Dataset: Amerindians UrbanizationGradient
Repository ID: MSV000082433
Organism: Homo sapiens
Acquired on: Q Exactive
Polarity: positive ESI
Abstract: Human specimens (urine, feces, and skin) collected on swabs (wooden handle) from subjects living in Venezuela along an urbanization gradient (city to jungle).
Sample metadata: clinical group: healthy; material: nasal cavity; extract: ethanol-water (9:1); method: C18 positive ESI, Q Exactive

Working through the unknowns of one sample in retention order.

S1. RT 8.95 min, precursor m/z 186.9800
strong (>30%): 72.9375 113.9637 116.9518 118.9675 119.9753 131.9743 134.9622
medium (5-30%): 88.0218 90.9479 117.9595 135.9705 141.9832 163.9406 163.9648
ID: Likely inorganic or metal-containing ion. Confidence 0.80.

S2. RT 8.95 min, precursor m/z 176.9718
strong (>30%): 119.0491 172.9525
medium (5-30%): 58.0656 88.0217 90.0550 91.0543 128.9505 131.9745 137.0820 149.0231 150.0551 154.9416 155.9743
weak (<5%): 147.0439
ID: Likely iron adduct ion: FeC3H7NO4+. Confidence 0.66.

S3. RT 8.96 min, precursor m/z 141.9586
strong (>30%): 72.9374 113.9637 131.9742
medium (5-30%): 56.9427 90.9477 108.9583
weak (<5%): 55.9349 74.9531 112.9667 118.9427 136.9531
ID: Likely inorganic or metal-containing ion. Confidence 0.80.

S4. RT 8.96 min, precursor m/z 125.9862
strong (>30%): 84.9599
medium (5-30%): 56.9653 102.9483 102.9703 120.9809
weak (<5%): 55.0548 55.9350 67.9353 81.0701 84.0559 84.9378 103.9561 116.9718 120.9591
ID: Likely calcium adduct ion: CaC3H4NO2+. Confidence 0.65.

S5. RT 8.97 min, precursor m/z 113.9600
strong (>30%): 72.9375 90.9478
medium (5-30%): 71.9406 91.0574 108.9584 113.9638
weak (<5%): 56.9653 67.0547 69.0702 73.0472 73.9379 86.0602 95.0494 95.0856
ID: Likely inorganic or metal-containing ion. This scan alone may not settle the call. Confidence 0.78.

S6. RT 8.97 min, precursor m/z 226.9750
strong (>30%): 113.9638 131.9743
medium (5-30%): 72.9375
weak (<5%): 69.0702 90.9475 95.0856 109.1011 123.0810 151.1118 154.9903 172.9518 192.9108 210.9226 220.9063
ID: Likely iron adduct ion: FeC6H7N2O4+. Confidence 0.51.

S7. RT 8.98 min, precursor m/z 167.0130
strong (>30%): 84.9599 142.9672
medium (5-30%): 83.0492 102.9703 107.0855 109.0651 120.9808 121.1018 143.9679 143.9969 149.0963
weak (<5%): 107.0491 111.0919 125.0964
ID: Likely inorganic or metal-containing ion. This scan alone may not settle the call. Confidence 0.78.

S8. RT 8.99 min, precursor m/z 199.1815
strong (>30%): 74.0967 [C4H12N+ (C7H11NO lost)] 199.1805 [C11H23N2O+ precursor]
medium (5-30%): 55.0549 [C4H7+ (C7H16N2O lost)] 67.0547 [C5H7+ (C6H16N2O lost)] 69.0703 [C5H9+ (C6H14N2O lost)] 83.0856 [C6H11+ (C5H12N2O lost)] 95.0491 [C6H7O+ (C5H16N2 lost)] 100.0757 [C5H10NO+ (C6H13N lost)] 128.9509 140.0470 146.9615 158.9618 181.0860 194.9442
ID: C11H23N2O+; most likely C11H22N2O as [M+H]+. No structure assigned. Confidence 0.78.
Candidates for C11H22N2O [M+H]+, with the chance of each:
3-cyclohexyl-1,1-diethylurea, CCN(CC)C(=O)NC1CCCCC1 (14%)
not listed (86%)

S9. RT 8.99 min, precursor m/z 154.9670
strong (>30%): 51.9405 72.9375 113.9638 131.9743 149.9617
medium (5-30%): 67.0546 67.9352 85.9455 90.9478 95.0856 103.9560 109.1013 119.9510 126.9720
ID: Likely inorganic or metal-containing ion. Confidence 0.80.
